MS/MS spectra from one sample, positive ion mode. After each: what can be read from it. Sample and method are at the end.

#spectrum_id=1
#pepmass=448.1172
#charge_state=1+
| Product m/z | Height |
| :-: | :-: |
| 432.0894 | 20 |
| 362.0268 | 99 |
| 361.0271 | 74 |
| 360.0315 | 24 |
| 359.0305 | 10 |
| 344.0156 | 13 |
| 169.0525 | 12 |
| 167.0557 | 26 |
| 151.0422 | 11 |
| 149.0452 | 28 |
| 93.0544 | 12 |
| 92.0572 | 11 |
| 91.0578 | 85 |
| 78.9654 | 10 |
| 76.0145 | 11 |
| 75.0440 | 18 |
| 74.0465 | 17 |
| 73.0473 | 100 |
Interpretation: Likely metal adduct ion. Confidence 0.89. Elutes at 3.7 min. Collision energy 35.

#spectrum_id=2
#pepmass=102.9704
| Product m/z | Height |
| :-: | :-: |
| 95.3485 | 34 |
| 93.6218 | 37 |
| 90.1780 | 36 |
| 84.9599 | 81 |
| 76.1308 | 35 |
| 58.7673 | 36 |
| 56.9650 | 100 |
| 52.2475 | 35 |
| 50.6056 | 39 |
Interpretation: Likely inorganic or metal-containing ion. Confidence 0.80. Elutes at 3.7 min. Collision energy 35.

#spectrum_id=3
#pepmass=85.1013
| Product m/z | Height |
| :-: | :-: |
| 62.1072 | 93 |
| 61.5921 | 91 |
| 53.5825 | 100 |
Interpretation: Ion formula probably C6H13+. This scan alone may not settle the call. Much of the strong signal is not assigned to this ion. The spectrum may be mixed. Elutes at 3.8 min. Collision energy 35.

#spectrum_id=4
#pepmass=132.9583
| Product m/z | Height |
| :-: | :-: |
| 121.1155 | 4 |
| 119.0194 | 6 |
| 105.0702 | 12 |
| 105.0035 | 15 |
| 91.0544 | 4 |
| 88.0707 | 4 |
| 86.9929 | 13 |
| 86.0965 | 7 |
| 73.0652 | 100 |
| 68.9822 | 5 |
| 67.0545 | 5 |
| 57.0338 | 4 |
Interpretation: No confident match or formula. The spectrum may be mixed. Elutes at 3.6 min. Collision energy 35.

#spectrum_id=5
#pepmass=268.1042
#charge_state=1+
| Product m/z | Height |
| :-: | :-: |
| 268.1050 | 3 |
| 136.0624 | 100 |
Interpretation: Precursor loses C5H8O4 to 136.0624. Likely formula C10H13N5O4 ([M+H]+, ion C10H14N5O4+). This scan alone may not settle the call. Confidence 0.71. Elutes at 3.7 min. Collision energy 35.
Candidates for C10H13N5O4 [M+H]+, with the chance of each: Adenosine, Nc1ncnc2c1ncn2C1OC(CO)C(O)C1O, p=31%; 2-(hydroxymethyl)-5-(2-imino-1H-purin-9-yl)oxolane-3,4-diol, N=c1nc2c(c[nH]1)ncn2C1OC(CO)C(O)C1O, p=4%; something else, p=65%

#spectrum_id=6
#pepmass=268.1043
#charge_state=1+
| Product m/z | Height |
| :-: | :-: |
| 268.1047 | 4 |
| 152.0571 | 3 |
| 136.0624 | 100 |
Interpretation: Precursor loses C5H8O4 to 136.0624. Tentatively Adenosine, Nc1ncnc2c1ncn2C1OC(CO)C(O)C1O (C10H13N5O4, [M+H]+). Confidence 0.58. Elutes at 3.8 min. Collision energy 35.
Candidates for C10H13N5O4 [M+H]+, with the chance of each: Adenosine, Nc1ncnc2c1ncn2C1OC(CO)C(O)C1O, p=58%; something else, p=42%

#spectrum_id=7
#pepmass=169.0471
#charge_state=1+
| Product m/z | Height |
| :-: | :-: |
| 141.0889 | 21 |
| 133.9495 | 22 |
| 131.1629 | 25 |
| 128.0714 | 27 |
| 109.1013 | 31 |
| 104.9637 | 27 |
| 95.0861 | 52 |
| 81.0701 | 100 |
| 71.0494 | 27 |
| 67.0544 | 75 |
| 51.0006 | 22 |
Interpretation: The ion is C6H10NaO4+. This scan alone may not settle the call. Much of the strong signal is not assigned to this ion. Elutes at 3.8 min. Collision energy 35.

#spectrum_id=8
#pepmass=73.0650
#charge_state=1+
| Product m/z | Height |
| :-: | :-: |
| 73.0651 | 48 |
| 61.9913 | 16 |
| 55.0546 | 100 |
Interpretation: Precursor loses H2O to 55.0546. The ion is C4H9O+. This scan alone may not settle the call. Confidence 0.98. Elutes at 3.7 min. Collision energy 35.
Candidates for C4H8O [M+H]+, with the chance of each: 2-methylpropanal, CC(C)C=O, p=13%; Butanone, CCC(C)=O, p=7%; Butanal, CCCC=O, p=3%; something else, p=77%

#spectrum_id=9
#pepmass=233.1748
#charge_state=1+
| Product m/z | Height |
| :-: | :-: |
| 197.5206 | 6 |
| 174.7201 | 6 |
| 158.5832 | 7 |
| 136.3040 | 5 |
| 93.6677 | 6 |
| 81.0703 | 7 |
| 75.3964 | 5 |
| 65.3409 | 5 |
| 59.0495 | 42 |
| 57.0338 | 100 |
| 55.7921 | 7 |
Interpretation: Peaks explained: 81.0703 C6H9+, 59.0495 C3H7O+, 57.0338 C3H5O+. The ion is C12H25O4+. Confidence 0.98. Elutes at 3.6 min. Collision energy 35.
Candidates, with the chance of each: C=CCOCC(C)OCC(C)OCC(C)O as [M+H]+, p=5%; Tetrapropylene glycol, CC(O)COC(C)COC(C)COC(C)CO as [M+H-H2O]+, p=5%; something else, p=90%

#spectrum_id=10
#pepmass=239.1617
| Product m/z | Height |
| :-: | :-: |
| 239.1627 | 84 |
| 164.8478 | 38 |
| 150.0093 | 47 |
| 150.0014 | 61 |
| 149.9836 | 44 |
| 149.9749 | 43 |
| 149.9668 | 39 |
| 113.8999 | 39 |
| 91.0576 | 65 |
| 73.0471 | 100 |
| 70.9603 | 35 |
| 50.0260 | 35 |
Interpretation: Likely siloxane background ion. This scan alone may not settle the call. Confidence 0.93. The spectrum may be mixed. Elutes at 3.6 min. Collision energy 35.

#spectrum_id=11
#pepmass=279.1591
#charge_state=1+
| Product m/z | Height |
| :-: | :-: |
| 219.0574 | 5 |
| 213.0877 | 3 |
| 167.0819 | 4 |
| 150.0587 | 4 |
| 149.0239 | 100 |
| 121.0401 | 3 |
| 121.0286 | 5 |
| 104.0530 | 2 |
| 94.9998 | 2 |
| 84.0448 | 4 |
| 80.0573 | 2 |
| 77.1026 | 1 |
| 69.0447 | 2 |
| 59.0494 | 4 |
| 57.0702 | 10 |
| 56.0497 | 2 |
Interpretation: Likely Dibutyl phthalate, CCCCOC(=O)c1ccccc1C(=O)OCCCC or a close isomer (C16H22O4, [M+H]+). Class: Benzene and substituted derivatives. This scan alone may not settle the call. Confidence 0.74. Elutes at 3.6 min. Collision energy 35.
Candidates for C16H22O4 [M+H]+, with the chance of each: Dibutyl phthalate, CCCCOC(=O)c1ccccc1C(=O)OCCCC, p=74%; Diisobutyl phthalate, CC(C)COC(=O)c1ccccc1C(=O)OCC(C)C, p=5%; something else, p=21%

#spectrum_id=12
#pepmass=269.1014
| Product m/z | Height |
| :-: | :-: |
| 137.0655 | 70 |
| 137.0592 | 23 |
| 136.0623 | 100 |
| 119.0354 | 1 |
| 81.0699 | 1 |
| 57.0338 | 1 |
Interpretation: Small ions: 136.0623 C5H6N5+. Commonly read as 136.0623 (protonated adenine), though other structures fit. The spectrum may be mixed. Elutes at 3.8 min. Collision energy 35.

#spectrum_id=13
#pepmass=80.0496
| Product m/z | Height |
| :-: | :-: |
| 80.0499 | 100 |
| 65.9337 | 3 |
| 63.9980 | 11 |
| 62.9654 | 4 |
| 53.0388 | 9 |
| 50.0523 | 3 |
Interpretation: Precursor loses HCN to 53.0388. Ion formula probably C5H6N+. Possibly formed in the source. Elutes at 3.8 min. Collision energy 35.

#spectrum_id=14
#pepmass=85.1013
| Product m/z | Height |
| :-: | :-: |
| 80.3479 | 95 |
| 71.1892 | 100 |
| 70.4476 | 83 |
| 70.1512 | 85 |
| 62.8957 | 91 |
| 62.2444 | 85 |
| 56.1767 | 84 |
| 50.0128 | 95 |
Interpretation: Ion formula probably C6H13+. This scan alone may not settle the call. Much of the strong signal is not assigned to this ion. The spectrum may be mixed. Elutes at 3.7 min. Collision energy 35.

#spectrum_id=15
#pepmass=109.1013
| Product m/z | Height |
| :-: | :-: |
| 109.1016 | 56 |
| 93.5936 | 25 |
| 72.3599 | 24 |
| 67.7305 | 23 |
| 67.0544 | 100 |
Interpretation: Precursor loses C3H6 to 67.0544. The ion is C8H13+. This scan alone may not settle the call. Confidence 0.97. Elutes at 3.7 min. Collision energy 35.

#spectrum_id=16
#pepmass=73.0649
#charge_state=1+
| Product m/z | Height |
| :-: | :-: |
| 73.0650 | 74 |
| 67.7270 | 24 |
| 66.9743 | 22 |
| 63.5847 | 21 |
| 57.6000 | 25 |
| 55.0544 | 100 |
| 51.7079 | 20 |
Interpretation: Precursor loses H2O to 55.0544. The ion is C4H9O+. This scan alone may not settle the call. Elutes at 3.8 min. Collision energy 35.

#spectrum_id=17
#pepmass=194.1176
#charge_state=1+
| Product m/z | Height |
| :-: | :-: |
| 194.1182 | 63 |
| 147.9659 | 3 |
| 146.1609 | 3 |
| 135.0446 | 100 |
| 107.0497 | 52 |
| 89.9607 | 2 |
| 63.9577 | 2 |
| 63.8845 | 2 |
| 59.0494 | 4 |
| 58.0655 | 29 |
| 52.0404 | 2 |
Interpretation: Precursor loses C3H9N to 135.0446. Assigned ions: 135.0446 C8H7O2+, 107.0497 C7H7O+, 58.0655 C3H8N+. Tentatively (4-carboxyphenyl)methyl-trimethylazanium, C[N+](C)(C)Cc1ccc(C(=O)O)cc1 (C11H16NO2, [M]+). Confidence 0.56. Elutes at 3.8 min. Collision energy 35.
Candidates for C11H16NO2 [M]+, with the chance of each: (4-carboxyphenyl)methyl-trimethylazanium, C[N+](C)(C)Cc1ccc(C(=O)O)cc1, p=56%; (3-carboxyphenyl)methyl-trimethylazanium, C[N+](C)(C)Cc1cccc(C(=O)O)c1, p=6%; something else, p=38%

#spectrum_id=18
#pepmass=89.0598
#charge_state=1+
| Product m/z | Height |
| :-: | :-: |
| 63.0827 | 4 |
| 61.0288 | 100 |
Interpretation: Precursor loses C2H4 to 61.0288. [M+H]+ of C4H8O2, probably Ethyl acetate, CCOC(C)=O. This scan alone may not settle the call. Confidence 0.76. Elutes at 3.6 min. Collision energy 35.
Candidates for C4H8O2 [M+H]+, with the chance of each: Ethyl acetate, CCOC(C)=O, p=76%; something else, p=24%

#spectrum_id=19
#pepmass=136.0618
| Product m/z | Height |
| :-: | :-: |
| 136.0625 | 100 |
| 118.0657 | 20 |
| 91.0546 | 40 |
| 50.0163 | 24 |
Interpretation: Ion formula probably C5H6N5+. Possibly formed in the source. Elutes at 3.8 min. Collision energy 35.

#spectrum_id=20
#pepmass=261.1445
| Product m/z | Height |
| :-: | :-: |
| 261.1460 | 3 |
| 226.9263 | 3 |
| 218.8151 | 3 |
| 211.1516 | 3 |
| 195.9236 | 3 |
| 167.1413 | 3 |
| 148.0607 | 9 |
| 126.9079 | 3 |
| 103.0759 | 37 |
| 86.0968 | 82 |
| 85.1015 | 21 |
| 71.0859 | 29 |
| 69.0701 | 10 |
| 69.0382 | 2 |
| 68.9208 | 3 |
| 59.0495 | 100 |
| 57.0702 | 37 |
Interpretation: Peaks explained: 103.0759 C5H11O2+, 86.0968 C5H12N+, 59.0495 C3H7O+, 57.0702 C4H9+. Likely formula C11H20N2O5 ([M+H]+, ion C11H21N2O5+). Class: Carboxylic acids and derivatives. Confidence 0.89. The spectrum may be mixed. Elutes at 3.9 min. Collision energy 35.
Candidates for C11H20N2O5 [M+H]+, with the chance of each: Isoleucylglutamate, CCC(C)C(N)C(=O)NC(CCC(=O)O)C(=O)O, p=15%; Leu-Glu, CC(C)CC(N)C(=O)NC(CCC(=O)O)C(=O)O, p=14%; something else, p=71%

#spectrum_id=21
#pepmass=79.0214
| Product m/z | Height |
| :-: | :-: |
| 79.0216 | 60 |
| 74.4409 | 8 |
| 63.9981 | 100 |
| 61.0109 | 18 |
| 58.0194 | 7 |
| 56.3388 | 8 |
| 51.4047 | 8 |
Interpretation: Precursor loses H2O to 61.0109. [M+H]+ of C2H6OS; a weak lead is Dimethyl sulfoxide, C[S+](C)[O-] or something close to it. Confidence 0.52. Elutes at 3.8 min. Collision energy 35.
Candidates for C2H6OS [M+H]+, with the chance of each: Dimethyl sulfoxide, C[S+](C)[O-], p=47%; 2-Mercaptoethanol, OCCS, p=17%; 1-sulfanylethanol, CC(O)S, p=5%; something else, p=31%

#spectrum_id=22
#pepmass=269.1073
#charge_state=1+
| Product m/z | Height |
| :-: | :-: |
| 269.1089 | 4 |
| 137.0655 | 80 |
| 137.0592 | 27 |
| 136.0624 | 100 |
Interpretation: Precursor loses C5H8O4 to 137.0655. Likely formula C10H13N5O4 ([M+H]+, ion C10H14N5O4+). The selected precursor is its M+1 isotope peak. Confidence 0.71. Elutes at 3.7 min. Collision energy 35.

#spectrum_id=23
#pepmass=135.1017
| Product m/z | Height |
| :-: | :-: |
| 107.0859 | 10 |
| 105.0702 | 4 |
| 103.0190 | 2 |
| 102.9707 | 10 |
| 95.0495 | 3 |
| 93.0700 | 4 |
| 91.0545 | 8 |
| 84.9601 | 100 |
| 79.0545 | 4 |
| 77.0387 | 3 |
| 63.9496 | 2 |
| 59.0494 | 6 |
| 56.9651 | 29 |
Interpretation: Ion formula probably C6H15O3+. Much of the strong signal is not assigned to this ion. The spectrum may be mixed. Elutes at 3.7 min. Collision energy 35.

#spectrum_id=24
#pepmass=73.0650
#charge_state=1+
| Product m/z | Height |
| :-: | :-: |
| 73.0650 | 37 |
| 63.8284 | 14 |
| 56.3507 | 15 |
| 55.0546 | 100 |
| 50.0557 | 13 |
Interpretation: Precursor loses H2O to 55.0546. The ion is C4H9O+. Confidence 0.99. Elutes at 3.6 min. Collision energy 35.
Candidates for C4H8O [M+H]+, with the chance of each: 2-methylpropanal, CC(C)C=O, p=14%; Butanone, CCC(C)=O, p=7%; Butanal, CCCC=O, p=4%; something else, p=75%

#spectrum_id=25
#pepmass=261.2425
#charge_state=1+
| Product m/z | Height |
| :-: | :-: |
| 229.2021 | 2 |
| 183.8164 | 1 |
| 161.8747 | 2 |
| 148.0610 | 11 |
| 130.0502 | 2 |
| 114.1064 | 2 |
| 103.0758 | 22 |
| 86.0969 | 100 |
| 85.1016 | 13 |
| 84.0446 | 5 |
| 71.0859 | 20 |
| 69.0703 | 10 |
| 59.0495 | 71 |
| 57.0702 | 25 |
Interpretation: Small ions: 103.0758 C5H11O2+, 85.1016 C6H13+, 71.0859 C5H11+, 59.0495 C3H7O+, 57.0702 C4H9+. Elutes at 3.8 min. Collision energy 35.

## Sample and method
Organism: Vibrio cholerae
Mass spectrometer: Thermo Fusion Orbitrap
This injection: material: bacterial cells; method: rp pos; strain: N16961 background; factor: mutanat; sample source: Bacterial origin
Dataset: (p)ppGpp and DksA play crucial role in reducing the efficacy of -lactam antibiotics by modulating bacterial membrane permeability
